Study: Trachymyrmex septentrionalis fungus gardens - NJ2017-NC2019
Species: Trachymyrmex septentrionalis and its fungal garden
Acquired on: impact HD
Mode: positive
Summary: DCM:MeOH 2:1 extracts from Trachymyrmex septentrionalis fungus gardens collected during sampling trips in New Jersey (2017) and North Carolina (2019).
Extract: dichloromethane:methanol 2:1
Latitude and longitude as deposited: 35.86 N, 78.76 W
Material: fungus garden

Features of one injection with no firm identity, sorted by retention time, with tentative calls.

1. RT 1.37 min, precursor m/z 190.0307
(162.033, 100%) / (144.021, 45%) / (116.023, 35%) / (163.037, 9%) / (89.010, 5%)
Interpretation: Probably not a sample metabolite as such: calcium adduct ion, CaC6H13NOCl+. (p = 0.62)

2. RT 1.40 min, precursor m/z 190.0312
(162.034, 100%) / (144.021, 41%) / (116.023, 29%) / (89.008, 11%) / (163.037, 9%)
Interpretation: Probably not a sample metabolite as such: calcium adduct ion, CaC6H13NOCl+. (p = 0.62)

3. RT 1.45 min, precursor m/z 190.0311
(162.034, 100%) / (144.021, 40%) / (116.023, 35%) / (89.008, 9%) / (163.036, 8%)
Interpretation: Probably not a sample metabolite as such: calcium adduct ion, CaC6H13NOCl+. (p = 0.62)

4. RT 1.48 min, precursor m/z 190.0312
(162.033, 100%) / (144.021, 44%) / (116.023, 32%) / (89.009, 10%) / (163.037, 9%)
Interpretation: Probably not a sample metabolite as such: calcium adduct ion, CaC6H13NOCl+. (p = 0.62)

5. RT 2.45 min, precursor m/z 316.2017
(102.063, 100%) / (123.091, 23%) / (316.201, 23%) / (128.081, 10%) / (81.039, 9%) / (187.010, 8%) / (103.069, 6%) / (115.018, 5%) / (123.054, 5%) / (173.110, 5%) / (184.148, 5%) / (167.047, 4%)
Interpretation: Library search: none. No formula scored well. Small ions: 128.081 C5H10N3O+, 123.091 C7H11N2+.

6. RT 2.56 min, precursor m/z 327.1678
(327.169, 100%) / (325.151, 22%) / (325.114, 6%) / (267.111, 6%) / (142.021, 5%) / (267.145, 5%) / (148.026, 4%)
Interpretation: Tentative composition C17H24N2NaO3+. A better scan would help confirm this.

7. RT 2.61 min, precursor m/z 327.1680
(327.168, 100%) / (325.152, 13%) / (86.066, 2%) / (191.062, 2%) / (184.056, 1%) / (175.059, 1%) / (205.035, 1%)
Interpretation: Tentative composition C17H24N2NaO3+. A better scan would help confirm this.

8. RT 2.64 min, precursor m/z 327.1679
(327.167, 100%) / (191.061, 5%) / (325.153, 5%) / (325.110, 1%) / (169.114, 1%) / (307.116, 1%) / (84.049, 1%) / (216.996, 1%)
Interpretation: Tentative composition C17H24N2NaO3+. A better scan would help confirm this.

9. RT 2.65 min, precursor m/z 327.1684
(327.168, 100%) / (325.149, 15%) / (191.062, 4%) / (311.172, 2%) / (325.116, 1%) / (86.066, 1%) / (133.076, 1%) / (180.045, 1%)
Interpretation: Tentative composition C17H24N2NaO3+. A better scan would help confirm this.

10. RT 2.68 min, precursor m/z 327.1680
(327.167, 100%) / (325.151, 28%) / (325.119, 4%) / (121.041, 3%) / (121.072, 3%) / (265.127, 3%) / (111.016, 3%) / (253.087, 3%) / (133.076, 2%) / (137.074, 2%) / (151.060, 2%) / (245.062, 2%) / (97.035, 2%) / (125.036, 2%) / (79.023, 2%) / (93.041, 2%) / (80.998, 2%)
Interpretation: Tentative composition C17H24N2NaO3+. A better scan would help confirm this.

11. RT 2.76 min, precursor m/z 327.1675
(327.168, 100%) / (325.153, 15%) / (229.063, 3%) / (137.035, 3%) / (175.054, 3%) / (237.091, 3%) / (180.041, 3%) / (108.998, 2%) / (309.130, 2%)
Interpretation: Tentative composition C17H24N2NaO3+. A better scan would help confirm this.

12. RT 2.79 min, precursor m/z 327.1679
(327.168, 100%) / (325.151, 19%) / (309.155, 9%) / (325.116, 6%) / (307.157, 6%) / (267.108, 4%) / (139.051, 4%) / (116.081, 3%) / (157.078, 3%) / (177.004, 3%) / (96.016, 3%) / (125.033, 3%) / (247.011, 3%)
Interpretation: Tentative composition C17H24N2NaO3+. A better scan would help confirm this.

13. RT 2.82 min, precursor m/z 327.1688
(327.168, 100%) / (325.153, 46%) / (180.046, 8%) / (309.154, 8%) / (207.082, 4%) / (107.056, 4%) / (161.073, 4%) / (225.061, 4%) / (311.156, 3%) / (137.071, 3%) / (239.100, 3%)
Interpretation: Tentative composition C17H24N2NaO3+. A better scan would help confirm this.

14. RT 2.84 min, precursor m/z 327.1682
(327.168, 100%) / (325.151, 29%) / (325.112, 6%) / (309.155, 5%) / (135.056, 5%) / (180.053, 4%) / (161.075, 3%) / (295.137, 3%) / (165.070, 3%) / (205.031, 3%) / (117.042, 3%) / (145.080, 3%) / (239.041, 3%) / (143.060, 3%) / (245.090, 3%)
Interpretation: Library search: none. Candidate ion formulas, none certain: C20H21F2N2+ 0.92. The first would be C20H20F2N2 as [M+H]+. Under C20H21F2N2+: main product ions: 165.070 C13H9+, 143.060 C9H7N2+.

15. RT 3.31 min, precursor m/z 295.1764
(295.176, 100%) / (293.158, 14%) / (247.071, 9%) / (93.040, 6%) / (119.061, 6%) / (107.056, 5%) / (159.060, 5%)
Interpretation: Tentative composition C14H31O2S2+. A better scan would help confirm this.

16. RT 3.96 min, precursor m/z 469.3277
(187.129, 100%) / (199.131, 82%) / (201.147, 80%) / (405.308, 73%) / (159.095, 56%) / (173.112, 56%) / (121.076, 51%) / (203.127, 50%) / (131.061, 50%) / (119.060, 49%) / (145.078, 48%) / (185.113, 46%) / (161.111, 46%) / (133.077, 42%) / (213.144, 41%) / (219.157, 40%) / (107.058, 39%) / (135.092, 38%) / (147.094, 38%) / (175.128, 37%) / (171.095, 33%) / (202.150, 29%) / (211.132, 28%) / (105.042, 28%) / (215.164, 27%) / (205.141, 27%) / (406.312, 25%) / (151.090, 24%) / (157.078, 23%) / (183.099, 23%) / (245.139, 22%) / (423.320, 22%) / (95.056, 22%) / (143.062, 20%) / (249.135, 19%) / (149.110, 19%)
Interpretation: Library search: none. No formula scored well. Mass differences fit CH2O2 to 423.320. Small ions: 135.092 C8H11N2+, 131.061 C8H7N2+, 121.076 C7H9N2+.
